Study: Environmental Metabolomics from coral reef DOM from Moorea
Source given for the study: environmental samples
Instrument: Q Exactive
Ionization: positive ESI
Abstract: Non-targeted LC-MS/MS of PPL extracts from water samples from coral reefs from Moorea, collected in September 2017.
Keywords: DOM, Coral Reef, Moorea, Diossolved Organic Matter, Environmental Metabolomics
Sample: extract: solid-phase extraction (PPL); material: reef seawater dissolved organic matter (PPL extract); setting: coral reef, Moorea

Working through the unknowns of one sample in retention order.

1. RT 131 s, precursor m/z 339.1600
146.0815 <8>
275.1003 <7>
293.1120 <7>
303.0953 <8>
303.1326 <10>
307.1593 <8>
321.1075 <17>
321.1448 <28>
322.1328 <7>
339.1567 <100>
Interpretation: Likely calcium adduct ion: CaC15H27N2O4+.

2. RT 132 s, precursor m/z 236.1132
99.0442 <3>
117.0548 <4>
159.0654 <100> = C7H11O4+ (loss of C2H7NO2)
172.1120 <12>
174.1277 <6>
190.1225 <6>
200.1072 <28>
218.0847 <7>
218.1180 <52>
218.1510 <7>
Interpretation: [M+NH4]+ of C9H14O6, probably triacetin, CC(=O)OCC(COC(C)=O)OC(C)=O.
Ranked candidates for C9H14O6 [M+NH4]+: triacetin, CC(=O)OCC(COC(C)=O)OC(C)=O, p=0.79; 1,1-diacetyloxypropan-2-yl acetate, CC(=O)OC(C)C(OC(C)=O)OC(C)=O, p=0.04; other, p=0.17

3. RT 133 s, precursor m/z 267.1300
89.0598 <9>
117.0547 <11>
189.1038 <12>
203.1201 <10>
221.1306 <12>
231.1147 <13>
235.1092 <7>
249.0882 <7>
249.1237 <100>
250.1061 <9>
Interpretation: By mass alone: 117.0547 C5H9O3+, 89.0598 C4H9O2+.

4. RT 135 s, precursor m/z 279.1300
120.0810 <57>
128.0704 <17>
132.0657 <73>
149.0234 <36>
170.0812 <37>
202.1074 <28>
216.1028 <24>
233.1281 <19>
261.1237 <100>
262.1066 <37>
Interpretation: By mass alone: 170.0812 C8H12NO3+, 132.0657 C5H10NO3+, 128.0704 C6H10NO2+, 120.0810 C8H10N+.

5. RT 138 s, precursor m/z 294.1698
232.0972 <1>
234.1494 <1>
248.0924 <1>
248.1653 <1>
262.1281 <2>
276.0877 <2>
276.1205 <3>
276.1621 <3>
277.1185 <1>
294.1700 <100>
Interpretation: Ion formula probably C16H24NO4+. A better scan would help confirm this.

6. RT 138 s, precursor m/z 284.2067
89.0598 <73> = C4H9O2+
133.0860 <61> = C6H13O3+
151.0966 <6> = C6H15O4+
177.1123 <11>
195.1233 <5> = C8H19O5+ (loss of C4H11NO)
220.0966 <3>
239.1491 <100> = C10H23O6+ (loss of C2H7N)
266.1024 <5>
266.1397 <3>
266.1737 <3>
Interpretation: [M+NH4]+ of C12H26O6; best candidate, uncertain: 3,6,9,12,15-Pentaoxaheptadecan-1-ol, CCOCCOCCOCCOCCOCCO.
Ranked candidates for C12H26O6 [M+NH4]+: 3,6,9,12,15-Pentaoxaheptadecan-1-ol, CCOCCOCCOCCOCCOCCO, p=0.54; other, p=0.46

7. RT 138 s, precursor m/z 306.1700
96.0808 <4> = C6H10N+
130.0500 <1> = C5H8NO3+
225.0755 <2>
256.0814 <1>
271.0810 <2>
274.1447 <3> = C16H20NO3+ (loss of CH4O)
288.1256 <2>
288.1589 <2> = C17H22NO3+ (loss of H2O)
289.1192 <1>
306.1704 <100> = precursor
Interpretation: Ion formula C17H24NO4+; adduct and structure open. A better scan would help confirm this.

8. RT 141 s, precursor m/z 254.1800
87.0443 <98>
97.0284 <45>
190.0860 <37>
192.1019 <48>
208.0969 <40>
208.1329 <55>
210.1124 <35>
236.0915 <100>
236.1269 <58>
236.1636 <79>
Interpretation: Unknown.

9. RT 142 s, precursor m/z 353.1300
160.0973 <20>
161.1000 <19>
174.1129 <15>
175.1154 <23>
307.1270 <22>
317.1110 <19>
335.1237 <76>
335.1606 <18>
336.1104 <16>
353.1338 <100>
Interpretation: Likely metal adduct ion.

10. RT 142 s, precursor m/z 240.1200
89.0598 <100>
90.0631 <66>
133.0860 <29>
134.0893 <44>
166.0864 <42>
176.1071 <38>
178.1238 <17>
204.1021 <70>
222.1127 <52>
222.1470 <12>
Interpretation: By mass alone: 166.0864 C9H12NO2+, 133.0860 C6H13O3+, 89.0598 C4H9O2+.

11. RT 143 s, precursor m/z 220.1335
85.0649 <2> = C5H9O+
111.0444 <2> = C6H7O2+
113.0598 <7> = C6H9O2+
160.1121 <1> = C11H14N+ (loss of C2H4O2)
174.1281 <2> = C12H16N+ (loss of CH2O2)
185.0808 <2>
188.0707 <2>
202.0864 <3>
202.1226 <2> = C13H16NO+ (loss of H2O)
220.1336 <100> = precursor
Interpretation: Likely formula C13H17NO2 ([M+H]+, ion C13H18NO2+).

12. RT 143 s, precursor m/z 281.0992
102.0552 <2>
120.0657 <9> = C4H10NO3+
124.0759 <4>
136.0620 <100> = C5H6N5+
162.0413 <74> = C6H4N5O+
176.1070 <2>
245.1289 <9>
263.1032 <3>
263.1389 <14>
281.1006 <9> = precursor
Interpretation: [M+H]+ of C10H12N6O4; best candidate, uncertain: 3-hydroxy-2-(7H-purin-6-ylcarbamoylamino)butanoic acid, CC(O)C(NC(=O)Nc1ncnc2nc[nH]c12)C(=O)O.
Ranked candidates for C10H12N6O4 [M+H]+: 3-hydroxy-2-(7H-purin-6-ylcarbamoylamino)butanoic acid, CC(O)C(NC(=O)Nc1ncnc2nc[nH]c12)C(=O)O, p=0.65; other, p=0.35

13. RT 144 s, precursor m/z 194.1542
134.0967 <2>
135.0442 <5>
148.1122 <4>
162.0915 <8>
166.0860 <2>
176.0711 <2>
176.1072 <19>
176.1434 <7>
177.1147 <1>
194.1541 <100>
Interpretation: Likely formula C12H19NO ([M+H]+, ion C12H20NO+).

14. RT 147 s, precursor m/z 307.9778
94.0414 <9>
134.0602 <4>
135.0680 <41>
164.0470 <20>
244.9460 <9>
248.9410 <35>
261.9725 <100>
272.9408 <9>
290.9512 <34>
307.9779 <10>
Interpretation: Likely metal adduct ion.

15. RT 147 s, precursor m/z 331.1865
186.1002 <10>
224.1160 <5> = C11H16N2O3+•
225.1237 <10> = C11H17N2O3+
252.1106 <21> = C12H16N2O4+•
253.1186 <9> = C12H17N2O4+ (loss of C3H10O2)
257.1135 <9> = C11H17N2O5+ (loss of C4H10O)
284.1367 <20> = C13H20N2O5+•
285.1451 <2> = C13H21N2O5+ (loss of C2H6O)
316.1633 <7> = C14H24N2O6+•
331.1873 <100> = precursor
Interpretation: Likely formula C15H26N2O6 ([M+H]+, ion C15H27N2O6+).
Ranked candidates for C15H26N2O6 [M+H]+: CN=C1CC(O)(CO)CC(NC(C(=O)OC)C(C)OC)=C1OC (in silico), p=0.11; other, p=0.89
